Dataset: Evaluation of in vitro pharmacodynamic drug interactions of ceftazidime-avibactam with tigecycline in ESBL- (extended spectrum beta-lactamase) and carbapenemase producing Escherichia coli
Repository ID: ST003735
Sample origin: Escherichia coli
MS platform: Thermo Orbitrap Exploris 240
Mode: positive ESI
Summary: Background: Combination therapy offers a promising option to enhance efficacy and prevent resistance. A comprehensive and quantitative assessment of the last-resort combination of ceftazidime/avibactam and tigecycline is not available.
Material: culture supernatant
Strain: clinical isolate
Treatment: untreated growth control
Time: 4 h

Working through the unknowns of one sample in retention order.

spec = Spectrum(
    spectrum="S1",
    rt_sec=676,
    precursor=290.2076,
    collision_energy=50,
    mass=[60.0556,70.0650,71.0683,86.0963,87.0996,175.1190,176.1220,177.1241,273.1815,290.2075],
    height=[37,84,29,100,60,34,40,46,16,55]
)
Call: Mass differences fit NH3 to 273.1815. By mass alone: 86.0963 C5H12N+, 70.0650 C4H8N+. Commonly read as 86.0963 (leucine or isoleucine immonium), 70.0650 (proline immonium), though other structures fit. No formula scored well. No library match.

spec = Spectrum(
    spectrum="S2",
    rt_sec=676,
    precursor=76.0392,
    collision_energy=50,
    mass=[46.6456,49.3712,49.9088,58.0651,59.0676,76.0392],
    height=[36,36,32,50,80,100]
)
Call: Ion formula probably C2H6NO2+. Possibly formed in the source. Much of the strong signal is not assigned to this ion.

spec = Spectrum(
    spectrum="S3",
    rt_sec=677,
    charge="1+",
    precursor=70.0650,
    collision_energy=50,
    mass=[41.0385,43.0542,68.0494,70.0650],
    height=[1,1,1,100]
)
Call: Ion formula C4H8N+; adduct and structure open. Possibly formed in the source.
Peak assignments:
70.0650: precursor
43.0542: C3H7+ (HCN lost)
41.0385: C3H5+ (CH3N lost)

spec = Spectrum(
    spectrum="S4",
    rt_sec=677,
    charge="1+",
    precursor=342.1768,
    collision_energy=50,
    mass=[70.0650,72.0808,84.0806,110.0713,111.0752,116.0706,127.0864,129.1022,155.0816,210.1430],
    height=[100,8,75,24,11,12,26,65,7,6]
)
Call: Ion C14H24N5O5+, likely [M+H]+ of C14H23N5O5; structure open. Likely class: Polypeptides. A better scan would help confirm this.
Possible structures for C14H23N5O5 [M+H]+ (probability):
CC(C)C(NC(=O)C(N)Cc1cnc[nH]1)C(=O)NC(CO)C(=O)O 0.43
other 0.57
Peak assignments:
155.0816: C7H11N2O2+
129.1022: C6H13N2O+
127.0864: C6H11N2O+
116.0706: C5H10NO2+
110.0713: C5H8N3+
84.0806: C5H10N+
72.0808: C4H10N+
70.0650: C4H8N+

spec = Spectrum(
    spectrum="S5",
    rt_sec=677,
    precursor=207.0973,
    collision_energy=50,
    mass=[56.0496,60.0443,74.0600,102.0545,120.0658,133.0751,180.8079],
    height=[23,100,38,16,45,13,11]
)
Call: [M+H]+ of C7H14N2O5; a weak lead is Serinylthreonine, CC(O)C(NC(=O)C(N)CO)C(=O)O or something close to it.
Possible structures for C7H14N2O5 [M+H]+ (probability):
Serinylthreonine, CC(O)C(NC(=O)C(N)CO)C(=O)O 0.69
other 0.31
Peak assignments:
120.0658: C4H10NO3+ (C3H5NO2 lost)
102.0545: C4H8NO2+
74.0600: C3H8NO+
60.0443: C2H6NO+
56.0496: C3H6N+

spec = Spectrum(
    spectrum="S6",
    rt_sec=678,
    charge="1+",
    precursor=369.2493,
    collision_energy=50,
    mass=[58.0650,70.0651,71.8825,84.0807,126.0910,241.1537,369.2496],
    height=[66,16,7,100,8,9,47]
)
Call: Ion formula probably C18H33N4O4+.
Peak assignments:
369.2496: precursor
241.1537: C12H21N2O3+
126.0910: C7H12NO+
84.0807: C5H10N+
70.0651: C4H8N+
58.0650: C3H8N+

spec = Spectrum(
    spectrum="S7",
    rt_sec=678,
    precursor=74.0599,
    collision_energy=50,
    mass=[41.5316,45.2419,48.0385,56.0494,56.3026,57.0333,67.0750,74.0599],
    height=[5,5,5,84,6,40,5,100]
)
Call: Ion formula C3H8NO+; adduct and structure open. Possibly formed in the source.
Peak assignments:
74.0599: precursor
57.0333: C3H5O+ (NH3 lost)
56.0494: C3H6N+ (H2O lost)

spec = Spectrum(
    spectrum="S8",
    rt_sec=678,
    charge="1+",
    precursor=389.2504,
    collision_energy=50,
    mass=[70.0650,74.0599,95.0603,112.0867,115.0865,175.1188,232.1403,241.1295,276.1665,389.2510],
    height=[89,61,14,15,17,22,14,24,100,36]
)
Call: [M+H]+ of C16H32N6O5; a weak lead is threonylisoleucylarginine, CCC(C)C(NC(=O)C(N)C(C)O)C(=O)NC(CCCN=C(N)N)C(=O)O or something close to it.
Peak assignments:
389.2510: precursor
276.1665: C10H22N5O4+
241.1295: C10H17N4O3+
232.1403: C8H18N5O3+
175.1188: C6H15N4O2+
115.0865: C5H11N2O+
112.0867: C5H10N3+
95.0603: C5H7N2+
74.0599: C3H8NO+
70.0650: C4H8N+

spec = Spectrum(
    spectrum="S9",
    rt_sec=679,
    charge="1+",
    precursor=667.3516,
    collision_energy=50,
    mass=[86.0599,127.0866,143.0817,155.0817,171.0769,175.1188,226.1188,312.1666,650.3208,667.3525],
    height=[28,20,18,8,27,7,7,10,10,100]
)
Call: By mass alone: 155.0817 C7H11N2O2+, 143.0817 C6H11N2O2+, 127.0866 C6H11N2O+, 86.0599 C4H8NO+. No formula scored well. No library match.

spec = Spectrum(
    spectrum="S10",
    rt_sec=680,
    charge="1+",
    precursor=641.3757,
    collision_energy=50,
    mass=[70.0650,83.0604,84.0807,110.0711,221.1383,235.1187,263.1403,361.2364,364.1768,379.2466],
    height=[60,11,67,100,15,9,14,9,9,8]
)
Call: [M+H]+ of C32H48N8O6; a weak lead is CCC(C)C(NC(=O)C(N)CCCCN)C(=O)NC(Cc1cnc[nH]1)C(=O)N1CCCC1C(=O)NC(Cc1ccccc1)C(=O)O or something close to it. Likely class: Polypeptides.
Possible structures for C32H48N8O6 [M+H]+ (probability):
CCC(C)C(NC(=O)C(N)CCCCN)C(=O)NC(Cc1cnc[nH]1)C(=O)N1CCCC1C(=O)NC(Cc1ccccc1)C(=O)O 0.24
CC(C)CC(NC(=O)C(N)CCCCN)C(=O)NC(Cc1cnc[nH]1)C(=O)N1CCCC1C(=O)NC(Cc1ccccc1)C(=O)O (in silico) 0.04
other 0.72
Peak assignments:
364.1768: C20H22N5O2+
361.2364: C22H33O4+
235.1187: C11H15N4O2+
110.0711: C5H8N3+
84.0807: C5H10N+
83.0604: C4H7N2+
70.0650: C4H8N+

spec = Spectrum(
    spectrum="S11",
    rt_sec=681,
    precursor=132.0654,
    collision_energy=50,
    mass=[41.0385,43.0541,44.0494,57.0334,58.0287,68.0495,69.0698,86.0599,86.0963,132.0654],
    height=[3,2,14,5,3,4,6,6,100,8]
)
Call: Ion formula C5H10NO3+; adduct and structure open. Much of the strong signal is not assigned to this ion. The spectrum may be mixed.

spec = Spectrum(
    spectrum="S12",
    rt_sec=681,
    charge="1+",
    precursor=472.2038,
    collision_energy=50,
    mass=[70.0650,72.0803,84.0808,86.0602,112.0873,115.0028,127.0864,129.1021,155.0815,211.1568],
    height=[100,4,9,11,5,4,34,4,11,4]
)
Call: Ion C19H30N5O9+, likely [M+H]+ of C19H29N5O9; structure open.
Peak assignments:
155.0815: C7H11N2O2+
129.1021: C6H13N2O+
127.0864: C6H11N2O+
112.0873: C5H10N3+
86.0602: C4H8NO+
84.0808: C5H10N+
72.0803: C4H10N+
70.0650: C4H8N+

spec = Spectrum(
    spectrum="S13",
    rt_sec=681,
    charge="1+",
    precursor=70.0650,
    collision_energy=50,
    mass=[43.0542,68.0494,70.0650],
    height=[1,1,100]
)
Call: Ion formula C4H8N+; adduct and structure open. Possibly formed in the source.
Peak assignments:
70.0650: precursor
43.0542: C3H7+ (HCN lost)

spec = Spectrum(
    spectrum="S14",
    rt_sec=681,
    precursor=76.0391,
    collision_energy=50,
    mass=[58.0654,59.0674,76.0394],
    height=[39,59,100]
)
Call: Ion formula probably C2H6NO2+. Possibly formed in the source.

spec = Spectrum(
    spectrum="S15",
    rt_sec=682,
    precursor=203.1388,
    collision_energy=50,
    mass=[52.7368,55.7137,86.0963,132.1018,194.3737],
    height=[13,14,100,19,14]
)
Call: Ion C9H19N2O3+, likely [M+H]+ of C9H18N2O3; structure open. Likely class: Carboxylic acids and derivatives.
Possible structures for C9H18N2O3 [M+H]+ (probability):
Ala-Leu, CC(C)CC(NC(=O)C(C)N)C(=O)O 0.39
Ala-Ile, CCC(C)C(NC(=O)C(C)N)C(=O)O 0.10
other 0.51
Peak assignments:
132.1018: C6H14NO2+ (C3H5NO lost)
86.0963: C5H12N+
